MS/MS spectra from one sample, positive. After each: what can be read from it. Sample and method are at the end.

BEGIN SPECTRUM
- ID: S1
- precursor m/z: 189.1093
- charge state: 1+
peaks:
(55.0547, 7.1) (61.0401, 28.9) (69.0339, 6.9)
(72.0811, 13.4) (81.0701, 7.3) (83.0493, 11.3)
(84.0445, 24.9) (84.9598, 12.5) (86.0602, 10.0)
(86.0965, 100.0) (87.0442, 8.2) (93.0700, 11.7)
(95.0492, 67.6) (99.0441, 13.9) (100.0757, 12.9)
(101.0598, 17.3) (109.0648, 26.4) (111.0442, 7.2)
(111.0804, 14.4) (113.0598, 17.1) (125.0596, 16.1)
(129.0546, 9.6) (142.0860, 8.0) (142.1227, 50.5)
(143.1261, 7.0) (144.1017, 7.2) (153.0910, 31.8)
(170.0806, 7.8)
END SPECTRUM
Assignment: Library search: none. No formula scored well. By mass alone: 86.0965 C5H12N+. Commonly read as 86.0965 (leucine or isoleucine immonium), though other structures fit. Elutes at 29 s.

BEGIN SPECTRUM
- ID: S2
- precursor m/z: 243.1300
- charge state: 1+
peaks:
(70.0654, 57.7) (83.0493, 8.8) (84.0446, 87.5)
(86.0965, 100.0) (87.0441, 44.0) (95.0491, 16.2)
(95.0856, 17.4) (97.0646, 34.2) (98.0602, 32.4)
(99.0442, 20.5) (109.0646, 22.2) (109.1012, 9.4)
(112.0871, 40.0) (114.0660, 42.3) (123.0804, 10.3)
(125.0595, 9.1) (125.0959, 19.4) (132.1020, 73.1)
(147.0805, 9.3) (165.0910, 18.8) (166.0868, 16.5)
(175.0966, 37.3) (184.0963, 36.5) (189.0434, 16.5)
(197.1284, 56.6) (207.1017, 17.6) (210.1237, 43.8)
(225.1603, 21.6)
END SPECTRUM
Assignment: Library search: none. No formula scored well. By mass alone: 87.0441 C4H7O2+, 86.0965 C5H12N+, 70.0654 C4H8N+. Commonly read as 86.0965 (leucine or isoleucine immonium), 70.0654 (proline immonium), though other structures fit. Elutes at 43 s.

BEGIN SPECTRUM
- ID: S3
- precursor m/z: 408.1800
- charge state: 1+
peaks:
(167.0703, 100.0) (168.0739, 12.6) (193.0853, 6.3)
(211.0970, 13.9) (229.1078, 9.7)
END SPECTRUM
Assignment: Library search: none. Tentative formulas, best first: C16H30N3O7S+, score 0.22. Elutes at 46 s.

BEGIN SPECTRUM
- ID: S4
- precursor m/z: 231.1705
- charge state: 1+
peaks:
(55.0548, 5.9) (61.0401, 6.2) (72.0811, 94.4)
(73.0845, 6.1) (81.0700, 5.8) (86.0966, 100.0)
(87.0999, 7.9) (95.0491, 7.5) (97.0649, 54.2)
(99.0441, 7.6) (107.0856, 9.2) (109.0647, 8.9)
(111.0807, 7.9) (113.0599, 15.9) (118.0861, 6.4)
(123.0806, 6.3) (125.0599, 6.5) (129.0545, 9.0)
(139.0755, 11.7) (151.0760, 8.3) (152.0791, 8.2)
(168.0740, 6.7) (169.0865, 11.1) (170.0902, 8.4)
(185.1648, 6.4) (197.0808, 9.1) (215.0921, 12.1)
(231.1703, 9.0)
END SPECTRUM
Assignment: Likely formula C11H22N2O3 ([M+H]+, ion C11H23N2O3+). Class: Carboxylic acids and derivatives. This scan alone may not settle the call. Elutes at 61 s.
Fragment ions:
- 55.0548 = C4H7+
- 72.0811 = C4H10N+
- 81.0700 = C6H9+
- 86.0966 = C5H12N+
- 95.0491 = C6H7O+
- 97.0649 = C6H9O+
- 99.0441 = C5H7O2+
- 107.0856 = C8H11+
- 109.0647 = C7H9O+
- 111.0807 = C7H11O+
- 113.0599 = C6H9O2+
- 118.0861 = C5H12NO2+
- 125.0599 = C7H9O2+
- 129.0545 = C6H9O3+
- 139.0755 = C8H11O2+ loss of C3H12N2O
- 185.1648 = C10H21N2O+ loss of CH2O2
- 231.1703 = C11H23N2O3+ (precursor)
Candidates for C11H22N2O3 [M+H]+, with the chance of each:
- CCCCNCC(=O)NC(C(=O)O)C(C)C (0.30)
- Leucylvaline, CC(C)CC(N)C(=O)NC(C(=O)O)C(C)C (0.11)
- H-Ile-Val-OH, CCC(C)C(N)C(=O)NC(C(=O)O)C(C)C (0.06)
- Valylleucine, CC(C)CC(NC(=O)C(N)C(C)C)C(=O)O (0.04)
- not listed (0.49)

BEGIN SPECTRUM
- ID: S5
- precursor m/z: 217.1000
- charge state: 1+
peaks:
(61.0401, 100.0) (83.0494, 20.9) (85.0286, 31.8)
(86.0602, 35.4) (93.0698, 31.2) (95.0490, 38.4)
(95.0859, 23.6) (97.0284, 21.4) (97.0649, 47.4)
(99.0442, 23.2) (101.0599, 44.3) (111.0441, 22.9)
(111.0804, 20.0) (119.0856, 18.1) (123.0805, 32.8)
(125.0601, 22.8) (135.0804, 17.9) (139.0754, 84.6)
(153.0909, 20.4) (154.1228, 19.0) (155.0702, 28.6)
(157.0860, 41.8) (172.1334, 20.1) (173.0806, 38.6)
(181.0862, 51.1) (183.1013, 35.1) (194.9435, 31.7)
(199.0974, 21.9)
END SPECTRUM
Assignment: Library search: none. No formula scored well. By mass alone: 125.0601 C7H9O2+, 101.0599 C5H9O2+, 99.0442 C5H7O2+, 95.0859 C7H11+, 93.0698 C7H9+, 86.0602 C4H8NO+, 85.0286 C4H5O2+, 83.0494 C5H7O+. Elutes at 76 s.

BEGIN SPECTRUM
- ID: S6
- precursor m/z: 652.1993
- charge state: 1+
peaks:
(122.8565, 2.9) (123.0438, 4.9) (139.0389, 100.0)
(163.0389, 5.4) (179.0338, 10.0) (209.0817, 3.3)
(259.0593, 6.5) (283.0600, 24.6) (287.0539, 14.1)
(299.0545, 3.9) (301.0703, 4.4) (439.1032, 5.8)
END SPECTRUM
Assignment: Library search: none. Tentative formulas, best first: C26H39NO16P+, score 0.26; C31H35NNaO13+, score 0.08. Elutes at 83 s.

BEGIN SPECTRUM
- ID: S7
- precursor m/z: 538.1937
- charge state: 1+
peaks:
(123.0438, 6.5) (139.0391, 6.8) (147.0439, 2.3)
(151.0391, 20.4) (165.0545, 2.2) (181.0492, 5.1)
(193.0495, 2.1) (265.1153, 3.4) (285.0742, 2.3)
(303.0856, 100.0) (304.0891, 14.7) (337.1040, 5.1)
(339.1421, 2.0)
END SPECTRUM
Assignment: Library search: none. Tentative formulas, best first: C25H32NO12+, score 0.23. Elutes at 91 s.

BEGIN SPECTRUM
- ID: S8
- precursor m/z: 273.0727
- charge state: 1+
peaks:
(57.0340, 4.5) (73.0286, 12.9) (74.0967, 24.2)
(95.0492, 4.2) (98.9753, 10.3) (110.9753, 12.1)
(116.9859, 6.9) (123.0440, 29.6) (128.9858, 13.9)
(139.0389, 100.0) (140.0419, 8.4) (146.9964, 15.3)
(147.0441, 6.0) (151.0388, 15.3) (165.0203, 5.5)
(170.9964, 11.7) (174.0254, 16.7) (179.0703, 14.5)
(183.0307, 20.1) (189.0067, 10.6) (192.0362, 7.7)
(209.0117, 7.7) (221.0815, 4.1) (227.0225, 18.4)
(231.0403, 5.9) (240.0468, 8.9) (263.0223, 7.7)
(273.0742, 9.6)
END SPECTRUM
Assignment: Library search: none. No formula scored well. By mass alone: 73.0286 C3H5O2+. Elutes at 91 s.

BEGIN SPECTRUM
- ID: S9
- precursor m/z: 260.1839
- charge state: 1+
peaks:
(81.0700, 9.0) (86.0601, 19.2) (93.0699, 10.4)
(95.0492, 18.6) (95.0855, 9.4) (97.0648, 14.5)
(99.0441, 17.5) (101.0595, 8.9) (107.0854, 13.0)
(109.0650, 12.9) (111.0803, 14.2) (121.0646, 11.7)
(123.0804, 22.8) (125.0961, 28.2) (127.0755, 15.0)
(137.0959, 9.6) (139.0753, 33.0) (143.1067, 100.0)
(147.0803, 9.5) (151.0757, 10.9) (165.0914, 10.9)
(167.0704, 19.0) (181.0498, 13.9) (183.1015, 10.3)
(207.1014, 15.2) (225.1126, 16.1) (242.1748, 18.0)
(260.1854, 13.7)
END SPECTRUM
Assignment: Likely formula C13H22O4 ([M+NH4]+, ion C13H26NO4+). Elutes at 94 s.
Fragment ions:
- 81.0700 = C6H9+
- 93.0699 = C7H9+
- 95.0492 = C6H7O+
- 95.0855 = C7H11+
- 97.0648 = C6H9O+
- 99.0441 = C5H7O2+
- 101.0595 = C5H9O2+
- 107.0854 = C8H11+
- 109.0650 = C7H9O+
- 111.0803 = C7H11O+
- 121.0646 = C8H9O+
- 125.0961 = C8H13O+
- 127.0755 = C7H11O2+
- 137.0959 = C9H13O+
- 139.0753 = C8H11O2+
- 143.1067 = C8H15O2+
- 147.0803 = C10H11O+
- 165.0914 = C10H13O2+ loss of C3H13NO2
- 183.1015 = C10H15O3+ loss of C3H11NO
- 242.1748 = C13H24NO3+ loss of H2O
- 260.1854 = C13H26NO4+ (precursor)

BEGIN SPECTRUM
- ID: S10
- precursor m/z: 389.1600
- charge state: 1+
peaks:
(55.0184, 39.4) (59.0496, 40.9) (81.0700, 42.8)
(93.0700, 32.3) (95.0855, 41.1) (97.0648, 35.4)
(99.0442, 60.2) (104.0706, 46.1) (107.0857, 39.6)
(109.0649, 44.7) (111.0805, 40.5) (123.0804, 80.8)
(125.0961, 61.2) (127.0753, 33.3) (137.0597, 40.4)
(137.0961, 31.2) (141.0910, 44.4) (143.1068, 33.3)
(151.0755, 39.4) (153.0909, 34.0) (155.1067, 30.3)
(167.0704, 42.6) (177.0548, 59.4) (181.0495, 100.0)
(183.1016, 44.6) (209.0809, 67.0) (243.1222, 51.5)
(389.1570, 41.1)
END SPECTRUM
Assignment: Tentatively Medioresil, COc1cc(C2OCC3C(c4cc(OC)c(O)c(OC)c4)OCC23)ccc1O or a related isomer (C21H24O7, [M+H]+). This scan alone may not settle the call. Elutes at 157 s.
Fragment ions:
- 55.0184 = C3H3O+
- 59.0496 = C3H7O+
- 81.0700 = C6H9+
- 93.0700 = C7H9+
- 95.0855 = C7H11+
- 97.0648 = C6H9O+
- 99.0442 = C5H7O2+
- 107.0857 = C8H11+
- 109.0649 = C7H9O+
- 111.0805 = C7H11O+
- 125.0961 = C8H13O+
- 127.0753 = C7H11O2+
- 137.0597 = C8H9O2+
- 137.0961 = C9H13O+
- 141.0910 = C8H13O2+
- 143.1068 = C8H15O2+
- 151.0755 = C9H11O2+
- 153.0909 = C9H13O2+
- 155.1067 = C9H15O2+
- 167.0704 = C9H11O3+
- 177.0548 = C10H9O3+
- 181.0495 = C9H9O4+
- 183.1016 = C10H15O3+
- 209.0809 = C11H13O4+
- 243.1222 = C12H19O5+
- 389.1570 = C21H25O7+ (precursor)
Candidates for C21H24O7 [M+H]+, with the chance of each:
- Medioresil, COc1cc(C2OCC3C(c4cc(OC)c(O)c(OC)c4)OCC23)ccc1O (0.22)
- not listed (0.78)

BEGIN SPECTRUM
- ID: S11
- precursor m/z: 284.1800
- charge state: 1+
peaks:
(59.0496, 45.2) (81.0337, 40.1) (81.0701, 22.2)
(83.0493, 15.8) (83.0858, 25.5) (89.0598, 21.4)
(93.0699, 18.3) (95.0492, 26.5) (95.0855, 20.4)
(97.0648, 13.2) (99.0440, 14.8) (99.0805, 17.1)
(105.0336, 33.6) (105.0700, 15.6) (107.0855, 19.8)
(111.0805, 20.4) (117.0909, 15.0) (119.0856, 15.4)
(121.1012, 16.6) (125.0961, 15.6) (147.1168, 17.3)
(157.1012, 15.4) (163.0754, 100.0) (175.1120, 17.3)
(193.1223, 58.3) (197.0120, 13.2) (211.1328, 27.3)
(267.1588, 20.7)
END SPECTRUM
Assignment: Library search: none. No formula scored well. By mass alone: 147.1168 C11H15+, 121.1012 C9H13+, 119.0856 C9H11+, 107.0855 C8H11+, 105.0700 C8H9+, 95.0855 C7H11+, 93.0699 C7H9+, 89.0598 C4H9O2+, 83.0858 C6H11+, 83.0493 C5H7O+, 81.0701 C6H9+, 59.0496 C3H7O+. Commonly read as 89.0598 (polyethylene glycol unit), though other structures fit. Elutes at 180 s.

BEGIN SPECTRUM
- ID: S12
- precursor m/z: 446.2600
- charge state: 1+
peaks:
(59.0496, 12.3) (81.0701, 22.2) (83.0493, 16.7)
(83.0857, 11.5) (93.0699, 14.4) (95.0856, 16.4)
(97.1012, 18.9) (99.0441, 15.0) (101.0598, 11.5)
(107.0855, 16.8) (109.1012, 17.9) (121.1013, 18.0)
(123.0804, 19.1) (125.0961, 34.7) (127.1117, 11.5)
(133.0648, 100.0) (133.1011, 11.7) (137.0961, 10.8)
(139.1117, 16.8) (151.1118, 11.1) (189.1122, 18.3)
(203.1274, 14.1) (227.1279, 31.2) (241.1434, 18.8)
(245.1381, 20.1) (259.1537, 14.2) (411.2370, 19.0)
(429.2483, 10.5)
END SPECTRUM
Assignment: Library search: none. Tentative formulas, best first: C18H40NO11+, score 0.15. By mass alone: 133.1011 C10H13+, 121.1013 C9H13+, 109.1012 C8H13+, 107.0855 C8H11+, 97.1012 C7H13+, 95.0856 C7H11+, 93.0699 C7H9+, 83.0857 C6H11+, 83.0493 C5H7O+, 81.0701 C6H9+, 59.0496 C3H7O+. Elutes at 192 s.

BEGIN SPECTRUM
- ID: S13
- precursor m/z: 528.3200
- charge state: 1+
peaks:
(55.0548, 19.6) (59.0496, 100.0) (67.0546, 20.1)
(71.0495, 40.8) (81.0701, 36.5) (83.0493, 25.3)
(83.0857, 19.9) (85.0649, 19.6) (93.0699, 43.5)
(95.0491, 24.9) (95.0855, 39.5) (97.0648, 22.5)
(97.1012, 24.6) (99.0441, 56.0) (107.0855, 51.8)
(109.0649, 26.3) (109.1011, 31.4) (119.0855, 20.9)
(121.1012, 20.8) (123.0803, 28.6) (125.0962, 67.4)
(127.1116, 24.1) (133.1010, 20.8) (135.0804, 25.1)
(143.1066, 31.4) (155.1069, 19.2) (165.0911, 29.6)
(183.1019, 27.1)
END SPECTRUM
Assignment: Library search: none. Tentative formulas, best first: C24H50NO9S+, score 0.13. By mass alone: 155.1069 C9H15O2+, 133.1010 C10H13+, 121.1012 C9H13+, 119.0855 C9H11+, 109.1011 C8H13+, 107.0855 C8H11+, 97.1012 C7H13+, 95.0855 C7H11+, 93.0699 C7H9+, 83.0857 C6H11+, 83.0493 C5H7O+, 81.0701 C6H9+, 71.0495 C4H7O+, 67.0546 C5H7+, 59.0496 C3H7O+, 55.0548 C4H7+. Elutes at 229 s.

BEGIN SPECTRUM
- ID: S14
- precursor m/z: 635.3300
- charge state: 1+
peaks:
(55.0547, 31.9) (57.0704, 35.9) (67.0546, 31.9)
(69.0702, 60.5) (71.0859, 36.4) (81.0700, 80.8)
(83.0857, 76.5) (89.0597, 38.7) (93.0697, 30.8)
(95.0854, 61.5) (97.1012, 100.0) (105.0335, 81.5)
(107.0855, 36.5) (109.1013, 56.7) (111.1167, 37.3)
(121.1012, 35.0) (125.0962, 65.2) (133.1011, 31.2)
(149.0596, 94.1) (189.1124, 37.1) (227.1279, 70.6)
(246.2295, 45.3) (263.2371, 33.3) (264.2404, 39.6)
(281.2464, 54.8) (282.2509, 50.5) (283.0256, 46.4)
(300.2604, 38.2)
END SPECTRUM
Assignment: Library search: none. No formula scored well. By mass alone: 133.1011 C10H13+, 121.1012 C9H13+, 111.1167 C8H15+, 109.1013 C8H13+, 107.0855 C8H11+, 97.1012 C7H13+, 95.0854 C7H11+, 93.0697 C7H9+, 89.0597 C4H9O2+, 83.0857 C6H11+, 81.0700 C6H9+, 71.0859 C5H11+, 69.0702 C5H9+, 67.0546 C5H7+, 57.0704 C4H9+, 55.0547 C4H7+. Commonly read as 89.0597 (polyethylene glycol unit), though other structures fit. Elutes at 232 s.

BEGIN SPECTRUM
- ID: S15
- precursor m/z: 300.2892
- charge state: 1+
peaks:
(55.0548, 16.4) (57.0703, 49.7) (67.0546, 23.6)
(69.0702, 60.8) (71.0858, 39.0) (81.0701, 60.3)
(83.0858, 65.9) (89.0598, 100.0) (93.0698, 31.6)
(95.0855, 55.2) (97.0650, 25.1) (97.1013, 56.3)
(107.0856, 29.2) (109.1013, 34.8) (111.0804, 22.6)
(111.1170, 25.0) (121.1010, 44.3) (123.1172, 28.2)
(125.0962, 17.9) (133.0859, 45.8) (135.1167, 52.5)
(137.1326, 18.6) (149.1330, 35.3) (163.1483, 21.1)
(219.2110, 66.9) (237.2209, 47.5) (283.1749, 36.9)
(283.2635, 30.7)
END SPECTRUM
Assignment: Probably FA 16:1 ethyl ester, C18H34O2, as [M+NH4]+. Elutes at 303 s.
Fragment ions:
- 55.0548 = C4H7+
- 57.0703 = C4H9+
- 67.0546 = C5H7+
- 69.0702 = C5H9+
- 71.0858 = C5H11+
- 81.0701 = C6H9+
- 83.0858 = C6H11+
- 93.0698 = C7H9+
- 95.0855 = C7H11+
- 97.0650 = C6H9O+
- 97.1013 = C7H13+
- 107.0856 = C8H11+
- 109.1013 = C8H13+
- 111.0804 = C7H11O+
- 111.1170 = C8H15+
- 121.1010 = C9H13+
- 123.1172 = C9H15+
- 125.0962 = C8H13O+
- 135.1167 = C10H15+
- 137.1326 = C10H17+
- 149.1330 = C11H17+
- 163.1483 = C12H19+
- 219.2110 = C16H27+ loss of C2H11NO2
- 237.2209 = C16H29O+ loss of C2H9NO
- 283.2635 = C18H35O2+ loss of NH3

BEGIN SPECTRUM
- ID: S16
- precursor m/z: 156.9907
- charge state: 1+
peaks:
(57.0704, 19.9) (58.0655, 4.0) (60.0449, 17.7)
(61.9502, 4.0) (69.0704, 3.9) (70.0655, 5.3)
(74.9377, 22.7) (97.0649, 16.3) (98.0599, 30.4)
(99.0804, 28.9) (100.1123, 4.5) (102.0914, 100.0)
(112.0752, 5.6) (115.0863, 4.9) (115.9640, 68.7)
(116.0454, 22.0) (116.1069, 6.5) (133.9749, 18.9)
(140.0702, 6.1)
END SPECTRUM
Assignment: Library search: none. No formula scored well. Elutes at 359 s.

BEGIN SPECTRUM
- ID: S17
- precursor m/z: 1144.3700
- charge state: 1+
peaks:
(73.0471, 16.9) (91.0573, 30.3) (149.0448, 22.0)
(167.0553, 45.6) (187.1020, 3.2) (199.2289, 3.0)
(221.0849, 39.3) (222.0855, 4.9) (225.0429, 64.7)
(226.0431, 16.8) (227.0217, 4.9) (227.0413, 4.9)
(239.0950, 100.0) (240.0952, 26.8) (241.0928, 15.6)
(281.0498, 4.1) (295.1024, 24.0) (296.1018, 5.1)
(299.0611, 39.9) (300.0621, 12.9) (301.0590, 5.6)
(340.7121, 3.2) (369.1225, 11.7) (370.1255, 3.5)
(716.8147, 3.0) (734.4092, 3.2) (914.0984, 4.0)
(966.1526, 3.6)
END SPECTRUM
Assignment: Likely siloxane background ion. Elutes at 366 s.

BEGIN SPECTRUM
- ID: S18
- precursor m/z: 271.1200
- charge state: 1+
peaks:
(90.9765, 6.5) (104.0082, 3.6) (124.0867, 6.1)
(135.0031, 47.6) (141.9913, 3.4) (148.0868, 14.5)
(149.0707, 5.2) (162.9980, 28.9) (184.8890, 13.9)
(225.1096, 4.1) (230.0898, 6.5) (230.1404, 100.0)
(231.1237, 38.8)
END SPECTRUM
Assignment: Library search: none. No formula scored well. By mass alone: 148.0868 C8H10N3+, 124.0867 C6H10N3+. Elutes at 393 s.

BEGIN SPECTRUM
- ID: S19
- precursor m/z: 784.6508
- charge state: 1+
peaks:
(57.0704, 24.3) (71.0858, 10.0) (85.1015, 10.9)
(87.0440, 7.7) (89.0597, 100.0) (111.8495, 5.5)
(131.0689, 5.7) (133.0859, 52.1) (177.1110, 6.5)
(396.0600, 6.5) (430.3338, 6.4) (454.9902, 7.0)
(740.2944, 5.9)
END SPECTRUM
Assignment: Likely formula C42H86O11 ([M+NH4]+, ion C42H90NO11+). Elutes at 396 s.
Fragment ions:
- 57.0704 = C4H9+
- 71.0858 = C5H11+
- 85.1015 = C6H13+
- 87.0440 = C4H7O2+
- 430.3338 = C27H44NO3+
Candidates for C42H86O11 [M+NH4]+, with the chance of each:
- CCCCCCCCCCCCCCCCCCCCCCOCCOCCOCCOCCOCCOCCOCCOCCOCCOCCO (0.43)
- CCCCCCCCCCCCCCCCCCCCOCC(C)OCC(C)OCCOCCOCCOCCOCCOCCOCCOCCO (in silico) (0.03)
- not listed (0.54)

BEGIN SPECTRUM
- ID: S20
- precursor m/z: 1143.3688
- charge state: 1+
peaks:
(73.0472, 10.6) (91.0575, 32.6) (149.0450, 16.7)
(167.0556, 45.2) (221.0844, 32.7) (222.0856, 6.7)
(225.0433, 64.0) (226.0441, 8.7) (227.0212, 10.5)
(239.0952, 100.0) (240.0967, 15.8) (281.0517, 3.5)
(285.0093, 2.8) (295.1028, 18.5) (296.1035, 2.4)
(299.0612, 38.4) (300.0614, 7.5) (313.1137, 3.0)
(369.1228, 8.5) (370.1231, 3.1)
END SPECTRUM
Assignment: Likely siloxane background ion. Elutes at 409 s.

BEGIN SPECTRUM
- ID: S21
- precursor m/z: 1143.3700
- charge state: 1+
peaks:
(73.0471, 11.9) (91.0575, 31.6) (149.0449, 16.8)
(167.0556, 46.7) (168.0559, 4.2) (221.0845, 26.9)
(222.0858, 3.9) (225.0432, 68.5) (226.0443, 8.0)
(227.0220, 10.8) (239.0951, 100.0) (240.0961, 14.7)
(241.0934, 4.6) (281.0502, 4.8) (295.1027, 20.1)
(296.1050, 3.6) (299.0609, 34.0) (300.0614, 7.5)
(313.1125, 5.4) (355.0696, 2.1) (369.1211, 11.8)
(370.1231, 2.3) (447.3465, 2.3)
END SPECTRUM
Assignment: Likely siloxane background ion. Elutes at 451 s.

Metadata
Sample origin: Homo sapiens
Mass spectrometer: Q Exactive
This injection: time: day 6; extract: ethanol-water (9:1); material: oral cavity swab; method: C18 reverse phase, positive ESI, Q Exactive
Keywords: SEED, untargeted metabolomics, fecal
MassIVE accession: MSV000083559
